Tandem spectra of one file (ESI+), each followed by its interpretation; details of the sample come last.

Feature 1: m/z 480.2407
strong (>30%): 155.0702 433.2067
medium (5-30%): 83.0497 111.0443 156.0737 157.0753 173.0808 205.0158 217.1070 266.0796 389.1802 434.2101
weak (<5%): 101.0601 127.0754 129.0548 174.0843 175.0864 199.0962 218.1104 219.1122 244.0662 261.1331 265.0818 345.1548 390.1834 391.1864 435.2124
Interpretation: Ion formula probably C21H38NO11+. Retention 247 s.
Peak formulas, by exact mass: 83.0497: C5H7O+ | 111.0443: C6H7O2+ | 389.1802: C18H29O9+ (C3H9NO2 lost) | 433.2067: C20H33O10+ (CH5NO lost)

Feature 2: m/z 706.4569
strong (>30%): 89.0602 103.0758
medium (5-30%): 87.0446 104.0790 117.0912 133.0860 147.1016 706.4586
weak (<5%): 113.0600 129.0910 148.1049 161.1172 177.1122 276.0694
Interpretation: Ion formula probably C32H68NO15+. Retention 241 s.
Chance of each structure for C32H64O15 [M+NH4]+: C=CCOCCOCCOCCOCCOCCOCCOCCOCCOCCOCCOCCOCCOCCOCCOC: 30% | COCCOCCOCCOCCOCCOCCOCCOCCOCCOCCOCCOCCOCCOC1CCCCO1 (in silico): 3% | C=C(C)OCCOCCOCCOCCOCCOCCOCCOCCOCCOCCOCCOCCOCCOCCOC (in silico): 3% | none of these: 64%
Peak formulas, by exact mass: 87.0446: C4H7O2+ | 89.0602: C4H9O2+ | 103.0758: C5H11O2+ | 117.0912: C6H13O2+ | 147.1016: C7H15O3+ | 706.4586: C32H68NO15+ (precursor)

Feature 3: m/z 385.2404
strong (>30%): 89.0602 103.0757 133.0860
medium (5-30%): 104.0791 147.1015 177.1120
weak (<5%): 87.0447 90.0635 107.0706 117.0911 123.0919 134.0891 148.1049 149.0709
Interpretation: Tentatively COCCOCCOCCOCCOCCOCCOCCOCCO (C17H36O9, [M+H]+). Class: Organooxygen compounds. Retention 236 s.
Chance of each structure for C17H36O9 [M+H]+: COCCOCCOCCOCCOCCOCCOCCOCCO: 53% | none of these: 47%
Peak formulas, by exact mass: 87.0447: C4H7O2+ | 89.0602: C4H9O2+ | 103.0757: C5H11O2+ | 147.1015: C7H15O3+ | 177.1120: C8H17O4+

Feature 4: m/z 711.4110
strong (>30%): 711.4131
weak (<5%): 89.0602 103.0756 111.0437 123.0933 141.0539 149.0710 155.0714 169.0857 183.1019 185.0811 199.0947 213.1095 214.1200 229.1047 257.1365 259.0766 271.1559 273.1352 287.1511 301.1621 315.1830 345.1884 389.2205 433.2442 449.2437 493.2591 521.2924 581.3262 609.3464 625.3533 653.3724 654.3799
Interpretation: C32H64NaO15+; most likely C32H64O15 as [M+Na]+. No structure assigned. Retention 246 s.
Chance of each structure for C32H64O15 [M+Na]+: C=CCOCCOCCOCCOCCOCCOCCOCCOCCOCCOCCOCCOCCOCCOCCOC: 22% | none of these: 78%
Peak formulas, by exact mass: 89.0602: C4H9O2+ | 103.0756: C5H11O2+ | 199.0947: C8H16NaO4+ | 213.1095: C9H18NaO4+ | 229.1047: C9H18NaO5+ | 257.1365: C11H22NaO5+ | 271.1559: C14H23O5+ | 273.1352: C13H21O6+ | 287.1511: C14H23O6+ | 315.1830: C16H27O6+ | 433.2442: C19H38NaO9+ | 521.2924: C23H46NaO11+ | 711.4131: C32H64NaO15+ (precursor)

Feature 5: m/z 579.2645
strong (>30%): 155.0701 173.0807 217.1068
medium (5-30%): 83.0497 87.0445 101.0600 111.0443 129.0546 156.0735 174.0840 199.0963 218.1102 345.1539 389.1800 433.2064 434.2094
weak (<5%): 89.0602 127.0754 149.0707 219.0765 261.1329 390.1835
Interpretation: C26H43O14+; most likely C26H42O14 as [M+H]+. No structure assigned. Retention 245 s.
Chance of each structure for C26H42O14 [M+H]+: O=C(O)CCCCC(=O)OCCOCCOC(=O)CCCCC(=O)OCCOCCOC(=O)CCCCC(=O)O (in silico): 18% | none of these: 82%
Peak formulas, by exact mass: 83.0497: C5H7O+ | 87.0445: C4H7O2+ | 101.0600: C5H9O2+ | 111.0443: C6H7O2+ | 129.0546: C6H9O3+ | 199.0963: C10H15O4+ | 261.1329: C12H21O6+ | 345.1539: C16H25O8+ | 389.1800: C18H29O9+ | 433.2064: C20H33O10+

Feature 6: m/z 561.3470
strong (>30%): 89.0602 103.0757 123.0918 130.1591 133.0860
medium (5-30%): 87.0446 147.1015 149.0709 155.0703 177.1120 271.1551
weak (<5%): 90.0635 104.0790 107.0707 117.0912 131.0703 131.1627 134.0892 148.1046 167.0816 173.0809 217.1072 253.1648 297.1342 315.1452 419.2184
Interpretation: Composition C25H53O13+; not identified further. Class: Organooxygen compounds. A better scan would help confirm this. Retention 241 s.
Peak formulas, by exact mass: 87.0446: C4H7O2+ | 89.0602: C4H9O2+ | 103.0757: C5H11O2+ | 117.0912: C6H13O2+ | 147.1015: C7H15O3+ | 177.1120: C8H17O4+ | 271.1551: C14H23O5+ | 297.1342: C15H21O6+

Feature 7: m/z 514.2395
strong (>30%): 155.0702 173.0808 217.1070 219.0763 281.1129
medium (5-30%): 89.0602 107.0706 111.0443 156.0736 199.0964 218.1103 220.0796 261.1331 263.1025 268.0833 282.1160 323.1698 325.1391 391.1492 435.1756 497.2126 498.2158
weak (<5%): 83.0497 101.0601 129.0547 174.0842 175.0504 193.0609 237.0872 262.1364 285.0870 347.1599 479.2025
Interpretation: Ion formula probably C23H36N3O10+. Retention 237 s.
Peak formulas, by exact mass: 89.0602: C4H9O2+ | 107.0706: C4H11O3+ | 111.0443: C6H7O2+ | 199.0964: C10H15O4+ | 219.0763: C11H11N2O3+ | 263.1025: C13H15N2O4+ | 268.0833: C12H14NO6+ | 281.1129: C13H17N2O5+ | 323.1698: C14H27O8+ | 325.1391: C15H21N2O6+ | 435.1756: C21H27N2O8+ (C2H9NO2 lost) | 497.2126: C23H33N2O10+ (NH3 lost)

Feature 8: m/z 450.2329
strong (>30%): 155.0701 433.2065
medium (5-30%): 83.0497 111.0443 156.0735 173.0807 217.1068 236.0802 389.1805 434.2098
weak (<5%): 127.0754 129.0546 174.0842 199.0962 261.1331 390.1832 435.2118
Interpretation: [M+NH4]+ of C20H32O10, probably 1,4,7,14,17,20-hexaoxacyclohexacosane-8,13,21,26-tetrone, O=C1CCCCC(=O)OCCOCCOC(=O)CCCCC(=O)OCCOCCO1. Class: Carboxylic acids and derivatives. Retention 243 s.
Chance of each structure for C20H32O10 [M+NH4]+: 1,4,7,14,17,20-hexaoxacyclohexacosane-8,13,21,26-tetrone, O=C1CCCCC(=O)OCCOCCOC(=O)CCCCC(=O)OCCOCCO1: 74% | none of these: 26%
Peak formulas, by exact mass: 83.0497: C5H7O+ | 111.0443: C6H7O2+ | 127.0754: C7H11O2+ | 389.1805: C18H29O9+ (C2H7NO lost) | 433.2065: C20H33O10+ (NH3 lost)

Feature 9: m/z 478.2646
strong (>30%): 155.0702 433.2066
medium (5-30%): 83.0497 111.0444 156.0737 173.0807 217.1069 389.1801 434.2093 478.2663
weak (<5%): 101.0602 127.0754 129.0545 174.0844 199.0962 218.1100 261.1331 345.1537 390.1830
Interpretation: Ion formula probably C22H40NO10+. A better scan would help confirm this. Retention 245 s.
Peak formulas, by exact mass: 83.0497: C5H7O+ | 111.0444: C6H7O2+ | 389.1801: C18H29O9+ (C4H11NO lost) | 433.2066: C20H33O10+ (C2H7N lost) | 478.2663: C22H40NO10+ (precursor)

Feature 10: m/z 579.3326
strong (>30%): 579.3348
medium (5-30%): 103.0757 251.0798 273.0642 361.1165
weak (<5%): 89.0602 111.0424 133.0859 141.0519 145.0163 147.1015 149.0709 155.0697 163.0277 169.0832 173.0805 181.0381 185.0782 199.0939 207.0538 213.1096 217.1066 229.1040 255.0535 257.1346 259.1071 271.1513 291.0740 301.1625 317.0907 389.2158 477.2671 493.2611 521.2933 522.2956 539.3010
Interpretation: Ion formula probably C26H52NaO12+. Retention 240 s.
Chance of each structure for C26H52O12 [M+Na]+: C=CCOCCOCCOCCOCCOCCOCCOCCOCCOCCOCCOCCOC: 12% | none of these: 88%
Peak formulas, by exact mass: 89.0602: C4H9O2+ | 103.0757: C5H11O2+ | 111.0424: C4H8NaO2+ | 141.0519: C5H10NaO3+ | 147.1015: C7H15O3+ | 169.0832: C7H14NaO3+ | 185.0782: C7H14NaO4+ | 199.0939: C8H16NaO4+ | 213.1096: C9H18NaO4+ | 251.0798: C9H15O8+ | 255.0535: C11H11O7+ | 273.0642: C11H13O8+ | 291.0740: C11H15O9+ | 389.2158: C17H34NaO8+ | 477.2671: C21H42NaO10+ | 579.3348: C26H52NaO12+ (precursor)

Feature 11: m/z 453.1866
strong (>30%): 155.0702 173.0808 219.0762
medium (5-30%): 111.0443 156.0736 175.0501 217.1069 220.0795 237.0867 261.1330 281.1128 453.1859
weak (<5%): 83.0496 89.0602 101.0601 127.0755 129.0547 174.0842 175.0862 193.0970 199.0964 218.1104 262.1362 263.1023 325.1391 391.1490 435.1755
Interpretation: Formula candidates: C25H29N2O4S+ (100% of fragment height). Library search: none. Retention 237 s.

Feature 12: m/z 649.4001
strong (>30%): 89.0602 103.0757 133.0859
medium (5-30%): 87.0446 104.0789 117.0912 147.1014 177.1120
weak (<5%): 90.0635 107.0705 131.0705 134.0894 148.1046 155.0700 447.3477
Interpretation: Tentatively COCCOCCOCCOCCOCCOCCOCCOCCOCCOCCOCCOCCOCCOCCO (C29H60O15, [M+H]+). Retention 242 s.
Chance of each structure for C29H60O15 [M+H]+: COCCOCCOCCOCCOCCOCCOCCOCCOCCOCCOCCOCCOCCOCCO: 56% | none of these: 44%
Peak formulas, by exact mass: 87.0446: C4H7O2+ | 89.0602: C4H9O2+ | 103.0757: C5H11O2+ | 117.0912: C6H13O2+ | 131.0705: C6H11O3+ | 147.1014: C7H15O3+ | 177.1120: C8H17O4+

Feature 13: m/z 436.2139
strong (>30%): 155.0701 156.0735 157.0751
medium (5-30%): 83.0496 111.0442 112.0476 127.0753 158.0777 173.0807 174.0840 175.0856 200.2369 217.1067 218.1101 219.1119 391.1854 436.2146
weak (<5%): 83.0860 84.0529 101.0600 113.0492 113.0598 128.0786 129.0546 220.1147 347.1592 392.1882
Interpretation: Reads as magnesium adduct ion (MgC16H34N3O9+). Retention 246 s.

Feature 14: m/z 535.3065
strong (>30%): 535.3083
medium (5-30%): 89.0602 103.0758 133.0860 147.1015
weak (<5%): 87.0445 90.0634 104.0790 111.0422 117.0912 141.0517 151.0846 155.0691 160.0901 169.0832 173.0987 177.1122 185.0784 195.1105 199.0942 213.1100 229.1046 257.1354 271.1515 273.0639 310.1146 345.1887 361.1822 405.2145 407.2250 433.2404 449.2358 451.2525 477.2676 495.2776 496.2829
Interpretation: Ion formula probably C24H48NaO11+. Retention 236 s.
Peak formulas, by exact mass: 87.0445: C4H7O2+ | 89.0602: C4H9O2+ | 103.0758: C5H11O2+ | 111.0422: C4H8NaO2+ | 117.0912: C6H13O2+ | 141.0517: C5H10NaO3+ | 147.1015: C7H15O3+ | 169.0832: C7H14NaO3+ | 177.1122: C8H17O4+ | 185.0784: C7H14NaO4+ | 199.0942: C8H16NaO4+ | 213.1100: C9H18NaO4+ | 345.1887: C15H30NaO7+ | 433.2404: C19H38NaO9+ | 449.2358: C19H38NaO10+ (C5H10O lost) | 495.2776: C21H44NaO11+ (C3H4 lost) | 535.3083: C24H48NaO11+ (precursor)

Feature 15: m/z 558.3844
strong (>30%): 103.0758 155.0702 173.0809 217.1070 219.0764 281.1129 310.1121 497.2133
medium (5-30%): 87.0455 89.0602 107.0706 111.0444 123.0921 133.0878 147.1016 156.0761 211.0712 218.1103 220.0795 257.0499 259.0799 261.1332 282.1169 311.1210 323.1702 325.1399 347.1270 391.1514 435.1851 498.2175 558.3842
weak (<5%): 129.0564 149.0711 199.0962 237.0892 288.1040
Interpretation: Ion formula probably C26H56NO11+. Retention 237 s.
Peak formulas, by exact mass: 87.0455: C4H7O2+ | 89.0602: C4H9O2+ | 103.0758: C5H11O2+ | 107.0706: C4H11O3+ | 111.0444: C6H7O2+ | 129.0564: C6H9O3+ | 147.1016: C7H15O3+ | 199.0962: C10H15O4+ | 257.0499: C7H13O10+ | 261.1332: C12H21O6+ | 558.3842: C26H56NO11+ (precursor)

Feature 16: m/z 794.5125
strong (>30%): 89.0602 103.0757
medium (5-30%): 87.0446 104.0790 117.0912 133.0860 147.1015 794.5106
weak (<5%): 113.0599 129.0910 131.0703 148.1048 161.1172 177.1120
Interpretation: Ion formula probably C36H76NO17+. Retention 247 s.
Chance of each structure for C36H72O17 [M+NH4]+: C=CCOCCOCCOCCOCCOCCOCCOCCOCCOCCOCCOCCOCCOCCOCCOCCOCCOC: 39% | C=COCCCOCCOCCOCCOCCOCCOCCOCCOCCOCCOCCOCCOCCOCCOCCOCCOC: 6% | none of these: 55%
Peak formulas, by exact mass: 87.0446: C4H7O2+ | 89.0602: C4H9O2+ | 103.0757: C5H11O2+ | 113.0599: C6H9O2+ | 117.0912: C6H13O2+ | 147.1015: C7H15O3+ | 177.1120: C8H17O4+ | 794.5106: C36H76NO17+ (precursor)

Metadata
Species: Homo sapiens
MS platform: Q Exactive
Study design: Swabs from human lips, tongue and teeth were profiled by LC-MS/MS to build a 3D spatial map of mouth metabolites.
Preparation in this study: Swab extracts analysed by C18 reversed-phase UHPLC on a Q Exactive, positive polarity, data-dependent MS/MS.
Method: C18 RP-UHPLC, Q Exactive, positive mode
Material: mouth swab
Data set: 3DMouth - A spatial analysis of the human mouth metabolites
Keywords: Human, Swab, Mouth, Teeth
MassIVE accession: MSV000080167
